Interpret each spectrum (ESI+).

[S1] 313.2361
    269.1896[100%]
    95.0855[78%] [C7H11+]
    81.0700[70%] [C6H9+]
    121.1014[68%]
    109.1013[61%] [C8H13+]
    277.2198[57%]
    251.1787[49%]
    107.0855[47%] [C8H11+]
    69.0702[47%] [C5H9+]
    93.0708[46%] [C7H9+]
    67.0546[42%] [C5H7+]
    295.2253[42%] [C18H31O3+ loss of H2O]
    135.1171[42%] [C10H15+]
    119.0860[37%] [C9H11+]
    149.0961[37%] [C10H13O+]
    185.0963[36%]
    147.0804[35%] [C10H11O+]
    133.1016[34%] [C10H13+]
The ion is C18H33O4+. Estimated probability 1.00. RT 272 s.

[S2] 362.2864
    173.1177[100%] [C9H17O3+]
    109.1013[86%] [C8H13+]
    81.0700[66%] [C6H9+]
    95.0855[65%] [C7H11+]
    187.1332[64%] [C10H19O3+]
    277.2159[58%] [C18H29O2+ loss of CH11NO3]
    93.0699[50%] [C7H9+]
    195.1410[48%]
    67.0545[43%] [C5H7+]
    203.1306[39%]
    107.0855[38%] [C8H11+]
    125.0978[37%]
    99.0805[36%] [C6H11O+]
    83.0857[36%] [C6H11+]
    149.1327[34%] [C11H17+]
    167.0707[34%] [C9H11O3+]
    91.0552[34%] [C7H7+]
    126.0237[32%]
C19H40NO5+; most likely C19H36O5 as [M+NH4]+. No structure assigned. Estimated probability 0.96. RT 272 s.

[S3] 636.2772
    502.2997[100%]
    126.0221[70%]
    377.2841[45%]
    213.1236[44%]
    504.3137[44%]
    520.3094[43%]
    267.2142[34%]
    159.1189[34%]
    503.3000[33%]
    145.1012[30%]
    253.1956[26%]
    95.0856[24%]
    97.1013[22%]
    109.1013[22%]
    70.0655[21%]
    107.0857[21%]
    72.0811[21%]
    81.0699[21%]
By mass alone: 145.1012 C11H13+, 109.1013 C8H13+, 107.0857 C8H11+, 97.1013 C7H13+, 95.0856 C7H11+, 81.0699 C6H9+, 72.0811 C4H10N+, 70.0655 C4H8N+. RT 273 s.

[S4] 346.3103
    346.3104[100%] [precursor]
    91.0542[49%] [C7H7+]
    254.2476[26%] [C16H32NO+ loss of C7H8]
    58.0656[19%] [C3H8N+]
    255.2510[6%]
    92.0575[3%]
    95.0856[3%] [C7H11+]
    81.0700[3%] [C6H9+]
    109.1009[2%] [C8H13+]
    126.0224[2%]
    121.1013[2%]
    85.0284[2%]
    256.2623[2%]
    67.0546[1%]
    107.0855[1%]
    93.0698[1%]
    329.1735[1%]
    69.0701[1%]
Tentatively CC(=O)CCCCCCCCCCCC[N+](C)(C)Cc1ccccc1 or a related isomer (C23H40NO, [M]+). Likely class: Benzene and substituted derivatives. Estimated probability 0.70. RT 273 s.
Structure candidates for C23H40NO [M]+, most likely first: CC(=O)CCCCCCCCCCCC[N+](C)(C)Cc1ccccc1, p=70%; not listed, p=30%

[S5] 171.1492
    171.1493[100%] [precursor]
    89.0710[91%] [C3H9N2O+ loss of C6H10]
    72.0447[55%] [C3H6NO+ loss of C6H13N]
    150.0143[47%]
    122.0195[31%]
    83.0857[18%] [C6H11+ loss of C3H8N2O]
    148.9772[15%]
    132.0039[11%]
    55.0551[8%] [C4H7+]
    88.9536[7%]
    69.0707[6%] [C5H9+]
    88.0768[6%] [C4H10NO+ loss of C5H9N]
    99.0040[5%]
    67.0549[5%] [C5H7+]
    86.0971[3%]
    102.0921[3%]
    79.0549[3%]
    57.0706[3%]
[M+H]+ of C9H18N2O; best candidate, uncertain: 3-Cyclohexyl-1,1-dimethylurea, CN(C)C(=O)NC1CCCCC1. Estimated probability 0.62. RT 273 s.
Structure candidates for C9H18N2O [M+H]+, most likely first: 3-Cyclohexyl-1,1-dimethylurea, CN(C)C(=O)NC1CCCCC1, p=62%; not listed, p=38%

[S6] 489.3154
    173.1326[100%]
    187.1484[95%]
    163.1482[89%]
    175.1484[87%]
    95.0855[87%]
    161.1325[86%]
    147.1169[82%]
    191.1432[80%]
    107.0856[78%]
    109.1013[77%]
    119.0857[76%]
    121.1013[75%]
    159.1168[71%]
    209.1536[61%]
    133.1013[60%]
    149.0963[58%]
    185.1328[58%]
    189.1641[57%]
By mass alone: 173.1326 C13H17+, 163.1482 C12H19+, 161.1325 C12H17+, 159.1168 C12H15+, 147.1169 C11H15+, 133.1013 C10H13+, 119.0857 C9H11+, 109.1013 C8H13+, 107.0856 C8H11+, 95.0855 C7H11+. Ranked ion formulas (unconfirmed): C24H45N2O8+ 0.11. RT 273 s.

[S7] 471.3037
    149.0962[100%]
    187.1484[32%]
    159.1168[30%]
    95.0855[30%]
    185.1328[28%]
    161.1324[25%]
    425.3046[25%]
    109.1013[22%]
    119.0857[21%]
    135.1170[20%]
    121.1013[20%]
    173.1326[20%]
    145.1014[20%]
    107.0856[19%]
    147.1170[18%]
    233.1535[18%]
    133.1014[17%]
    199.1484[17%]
By mass alone: 173.1326 C13H17+, 161.1324 C12H17+, 159.1168 C12H15+, 147.1170 C11H15+, 145.1014 C11H13+, 135.1170 C10H15+, 133.1014 C10H13+, 119.0857 C9H11+, 109.1013 C8H13+, 107.0856 C8H11+, 95.0855 C7H11+. RT 274 s.

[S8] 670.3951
    126.0222[100%] [C2H8NO3S+]
    480.2783[19%] [C26H42NO5S+]
    462.2684[15%]
    337.2523[14%] [C24H33O+]
    355.2632[10%] [C24H35O2+]
    159.1171[9%] [C12H15+]
    161.1324[7%] [C12H17+]
    481.2813[7%]
    319.2417[7%] [C24H31+]
    147.1169[5%] [C11H15+]
    463.2697[5%]
    208.0638[4%] [C7H14NO4S+]
    173.1352[4%] [C10H21S+]
    338.2554[4%]
    133.1014[4%]
    199.1484[4%]
    81.0700[4%]
    107.0867[3%]
Ion formula probably C35H60NO9S+. Estimated probability 0.72. RT 274 s.

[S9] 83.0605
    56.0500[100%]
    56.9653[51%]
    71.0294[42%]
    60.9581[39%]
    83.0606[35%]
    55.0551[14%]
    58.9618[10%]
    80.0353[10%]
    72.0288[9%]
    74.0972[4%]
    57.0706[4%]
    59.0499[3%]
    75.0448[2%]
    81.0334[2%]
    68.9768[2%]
The ion is C4H7N2+. This scan alone may not settle the call. RT 275 s.

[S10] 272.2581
    254.2476[100%] [C16H32NO+ loss of H2O]
    255.2510[22%]
    224.2371[15%] [C15H30N+ loss of CH4O2]
    69.0702[14%] [C5H9+]
    95.0856[14%] [C7H11+]
    81.0701[13%] [C6H9+]
    189.0549[13%]
    109.1013[13%] [C8H13+]
    83.0856[12%] [C6H11+]
    107.0856[9%] [C8H11+]
    236.2413[9%]
    121.1012[9%]
    56.0500[8%] [C3H6N+]
    67.0546[8%] [C5H7+]
    93.0700[7%] [C7H9+]
    57.0704[6%] [C4H9+]
    255.2133[6%]
    151.0411[6%]
A weak lead: SPB 16:1;O2, C16H33NO2, [M+H]+. Estimated probability 0.56. RT 276 s.

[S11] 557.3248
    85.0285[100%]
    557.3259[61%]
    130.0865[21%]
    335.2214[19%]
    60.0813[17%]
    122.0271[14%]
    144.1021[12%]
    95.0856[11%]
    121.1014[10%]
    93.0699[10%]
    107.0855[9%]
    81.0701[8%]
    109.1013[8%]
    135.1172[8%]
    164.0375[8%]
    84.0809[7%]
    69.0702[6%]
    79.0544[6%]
By mass alone: 135.1172 C10H15+, 109.1013 C8H13+, 107.0855 C8H11+, 95.0856 C7H11+, 93.0699 C7H9+, 85.0285 C4H5O2+, 84.0809 C5H10N+, 81.0701 C6H9+, 79.0544 C6H7+, 69.0702 C5H9+, 60.0813 C3H10N+. RT 277 s.

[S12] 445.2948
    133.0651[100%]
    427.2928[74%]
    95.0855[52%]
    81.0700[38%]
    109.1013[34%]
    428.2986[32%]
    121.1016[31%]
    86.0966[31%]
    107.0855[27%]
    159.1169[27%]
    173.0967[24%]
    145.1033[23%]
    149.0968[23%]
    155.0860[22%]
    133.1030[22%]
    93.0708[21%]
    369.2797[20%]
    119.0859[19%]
By mass alone: 159.1169 C12H15+, 155.0860 C12H11+, 149.0968 C10H13O+, 119.0859 C9H11+, 109.1013 C8H13+, 107.0855 C8H11+, 95.0855 C7H11+, 93.0708 C7H9+, 86.0966 C5H12N+, 81.0700 C6H9+. RT 277 s.

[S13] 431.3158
    133.0650[100%] [C9H9O+]
    413.3053[54%] [C27H41O3+ loss of H2O]
    395.2948[24%] [C27H39O2+ loss of 2 H2O]
    373.2738[22%] [C24H37O3+ loss of C3H6O]
    355.2632[20%] [C24H35O2+ loss of C3H8O2]
    414.3090[19%]
    81.0700[15%] [C6H9+]
    109.1012[15%] [C8H13+]
    159.1169[14%] [C12H15+]
    95.0856[14%] [C7H11+]
    173.0963[14%] [C12H13O+]
    155.0857[14%] [C12H11+]
    145.1014[13%] [C11H13+]
    285.1843[13%] [C19H25O2+]
    137.0460[13%]
    431.3179[12%] [precursor]
    107.0868[12%] [C8H11+]
    134.0684[12%]
The ion is C27H43O4+. This scan alone may not settle the call. Estimated probability 0.97. RT 278 s.

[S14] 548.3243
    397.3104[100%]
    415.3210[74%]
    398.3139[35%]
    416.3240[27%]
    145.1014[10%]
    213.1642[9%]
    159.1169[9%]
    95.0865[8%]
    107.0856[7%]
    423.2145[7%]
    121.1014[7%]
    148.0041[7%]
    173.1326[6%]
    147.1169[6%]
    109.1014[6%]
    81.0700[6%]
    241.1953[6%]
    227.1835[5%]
C27H50NO8S+; most likely C27H46O8S as [M+NH4]+. No structure assigned. RT 279 s.

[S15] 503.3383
    148.0041[100%]
    95.0856[73%] [C7H11+]
    175.1483[69%] [C13H19+]
    107.0856[66%] [C8H11+]
    173.1326[65%] [C13H17+]
    121.1013[62%]
    159.1169[61%] [C12H15+]
    119.0857[56%] [C9H11+]
    161.1325[55%] [C12H17+]
    109.1014[53%] [C8H13+]
    187.1485[53%] [C14H19+]
    467.3169[49%] [C30H43O4+ loss of 2 H2O]
    147.1169[49%] [C11H15+]
    133.1013[47%] [C10H13+]
    145.1014[47%] [C11H13+]
    485.3271[42%] [C30H45O5+ loss of H2O]
    81.0700[41%] [C6H9+]
    199.1487[37%] [C15H19+]
The ion is C30H47O6+. Estimated probability 1.00. RT 280 s.

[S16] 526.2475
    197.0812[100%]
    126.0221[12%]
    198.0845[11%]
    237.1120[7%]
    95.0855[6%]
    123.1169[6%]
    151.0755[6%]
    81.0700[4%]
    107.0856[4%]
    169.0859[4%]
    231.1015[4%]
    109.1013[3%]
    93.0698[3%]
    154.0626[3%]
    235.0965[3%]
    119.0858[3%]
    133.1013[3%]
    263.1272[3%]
By mass alone: 123.1169 C9H15+, 95.0855 C7H11+. RT 280 s.

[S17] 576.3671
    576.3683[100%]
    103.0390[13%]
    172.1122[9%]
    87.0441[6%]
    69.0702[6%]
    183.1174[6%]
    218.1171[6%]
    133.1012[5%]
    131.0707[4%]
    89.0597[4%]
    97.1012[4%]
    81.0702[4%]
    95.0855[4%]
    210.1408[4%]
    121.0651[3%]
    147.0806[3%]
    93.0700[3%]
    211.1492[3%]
By mass alone: 172.1122 C12H14N+, 133.1012 C10H13+, 103.0390 C4H7O3+, 97.1012 C7H13+, 95.0855 C7H11+, 93.0700 C7H9+, 89.0597 C4H9O2+, 87.0441 C4H7O2+, 81.0702 C6H9+, 69.0702 C5H9+. RT 282 s.

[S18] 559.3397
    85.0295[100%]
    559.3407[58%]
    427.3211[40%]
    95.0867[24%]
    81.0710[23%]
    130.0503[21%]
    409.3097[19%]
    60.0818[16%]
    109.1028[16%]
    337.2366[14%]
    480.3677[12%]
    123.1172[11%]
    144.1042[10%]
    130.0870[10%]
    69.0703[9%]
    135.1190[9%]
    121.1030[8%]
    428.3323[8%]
By mass alone: 130.0870 C6H12NO2+, 130.0503 C5H8NO3+, 123.1172 C9H15+, 95.0867 C7H11+, 85.0295 C4H5O2+, 81.0710 C6H9+, 69.0703 C5H9+, 60.0818 C3H10N+. RT 283 s.

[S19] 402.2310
    277.2155[100%] [C18H29O2+]
    126.0221[75%] [C2H8NO3S+]
    121.1013[34%]
    135.1169[27%] [C10H15+]
    95.0855[26%] [C7H11+]
    81.0700[26%] [C6H9+]
    278.2189[25%]
    93.0699[21%] [C7H9+]
    67.0545[20%] [C5H7+]
    402.2310[16%] [precursor]
    107.0855[16%] [C8H11+]
    109.1012[13%] [C8H13+]
    149.1325[11%] [C11H17+]
    79.0544[11%] [C6H7+]
    133.1014[11%] [C10H13+]
    259.2050[10%] [C18H27O+]
    249.2210[9%] [C17H29O+]
    147.1170[9%] [C11H15+]
A weak lead: FA 18:3;O amide of taurine, C20H35NO5S, [M+H]+. Estimated probability 0.62. RT 284 s.

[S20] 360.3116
    95.0856[100%] [C7H11+]
    81.0700[92%] [C6H9+]
    109.1013[59%] [C8H13+]
    343.1905[59%]
    121.1012[50%]
    279.2321[49%] [C18H31O2+ loss of C2H11NO2]
    67.0547[46%] [C5H7+]
    137.0601[44%] [C8H9O2+]
    123.1168[38%] [C9H15+]
    93.0698[38%] [C7H9+]
    201.0915[37%]
    135.1169[37%] [C10H15+]
    107.0854[36%] [C8H11+]
    91.0541[33%] [C7H7+]
    119.0857[30%] [C9H11+]
    147.1186[29%]
    83.0864[28%] [C6H11+]
    149.1349[28%]
C20H42NO4+; most likely C20H38O4 as [M+NH4]+. No structure assigned. This scan alone may not settle the call. Estimated probability 0.76. RT 284 s.

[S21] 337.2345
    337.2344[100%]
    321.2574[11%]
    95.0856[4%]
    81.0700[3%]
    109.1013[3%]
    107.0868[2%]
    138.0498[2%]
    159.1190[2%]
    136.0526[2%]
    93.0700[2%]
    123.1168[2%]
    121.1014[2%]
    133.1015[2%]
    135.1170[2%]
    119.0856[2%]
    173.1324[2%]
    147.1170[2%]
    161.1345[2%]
By mass alone: 135.1170 C10H15+, 133.1015 C10H13+, 123.1168 C9H15+, 119.0856 C9H11+, 109.1013 C8H13+, 107.0868 C8H11+, 95.0856 C7H11+, 93.0700 C7H9+, 81.0700 C6H9+. RT 284 s.

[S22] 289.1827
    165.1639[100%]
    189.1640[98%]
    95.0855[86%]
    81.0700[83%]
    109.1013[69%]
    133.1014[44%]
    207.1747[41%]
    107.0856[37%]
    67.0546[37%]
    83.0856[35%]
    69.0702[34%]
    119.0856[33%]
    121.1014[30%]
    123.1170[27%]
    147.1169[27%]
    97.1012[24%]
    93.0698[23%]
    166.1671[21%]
Ranked ion formulas (unconfirmed): C15H29O3S+ 0.61. Under C15H29O3S+: fragments: 207.1747 C14H23O+, 189.1640 C14H21+, 165.1639 C12H21+, 147.1169 C11H15+, 133.1014 C10H13+, 123.1170 C9H15+, 119.0856 C9H11+, 109.1013 C8H13+, 107.0856 C8H11+, 97.1012 C7H13+, 95.0855 C7H11+, 93.0698 C7H9+, 83.0856 C6H11+, 81.0700 C6H9+, 69.0702 C5H9+, 67.0546 C5H7+. RT 285 s.

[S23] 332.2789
    126.0222[100%]
    279.2313[89%] [C18H31O2+ loss of 2 H2O + NH3]
    95.0856[72%] [C7H11+]
    81.0701[68%] [C6H9+]
    109.1013[56%] [C8H13+]
    297.2421[32%] [C18H33O3+ loss of H2O + NH3]
    123.1170[32%] [C9H15+]
    67.0546[31%] [C5H7+]
    121.1015[29%]
    189.1640[28%]
    261.2209[28%] [C18H29O+ loss of H9NO3]
    165.1639[26%] [C12H21+]
    207.1746[23%]
    135.1172[22%] [C10H15+]
    280.2350[22%]
    107.0857[20%] [C8H11+]
    83.0857[20%] [C6H11+]
    69.0702[19%] [C5H9+]
C18H38NO4+; most likely C18H34O4 as [M+NH4]+. No structure assigned. Estimated probability 0.94. RT 286 s.

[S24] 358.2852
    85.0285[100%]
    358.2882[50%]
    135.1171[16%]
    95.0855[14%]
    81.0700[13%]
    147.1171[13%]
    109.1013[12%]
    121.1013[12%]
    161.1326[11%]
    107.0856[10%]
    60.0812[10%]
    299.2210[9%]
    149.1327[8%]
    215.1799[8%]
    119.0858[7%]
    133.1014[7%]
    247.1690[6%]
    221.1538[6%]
By mass alone: 161.1326 C12H17+, 149.1327 C11H17+, 147.1171 C11H15+, 135.1171 C10H15+, 133.1014 C10H13+, 119.0858 C9H11+, 109.1013 C8H13+, 107.0856 C8H11+, 95.0855 C7H11+, 85.0285 C4H5O2+, 81.0700 C6H9+, 60.0812 C3H10N+. RT 289 s.

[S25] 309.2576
    309.2569[100%] [precursor]
    145.1014[53%] [C11H13+]
    149.1326[21%] [C11H17+]
    201.1640[11%] [C15H21+]
    199.1484[10%] [C15H19+]
    215.1795[9%] [C16H23+ loss of C7H10]
    147.1171[8%] [C11H15+]
    161.1325[8%] [C12H17+]
    107.0856[8%] [C8H11+]
    213.1640[8%] [C16H21+ loss of C7H12]
    227.1794[7%] [C17H23+ loss of C6H10]
    146.1046[7%]
    95.0855[7%] [C7H11+]
    109.1013[7%] [C8H13+]
    81.0700[6%] [C6H9+]
    159.1168[6%] [C12H15+]
    121.1013[5%]
    93.0699[5%] [C7H9+]
Ion formula probably C23H33+. Estimated probability 0.58. RT 289 s.

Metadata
Source: Mus musculus
Mass spectrometer: Q-Exactive
Preparation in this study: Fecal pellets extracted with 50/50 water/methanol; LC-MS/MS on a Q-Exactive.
Treatment: room air control
Setting: On counter
Dose: 4 weeks
Material: feces
Genotype: LDLR knockout
Cage: 11
Extract: 50/50 water/methanol
Time: collection 2
Latitude and longitude as deposited: 32.84 N, 117.26 W
Medium: high-fat diet
Study: Mouse Fecal Metabolites
Keywords: Mouse, Fecal, Feces
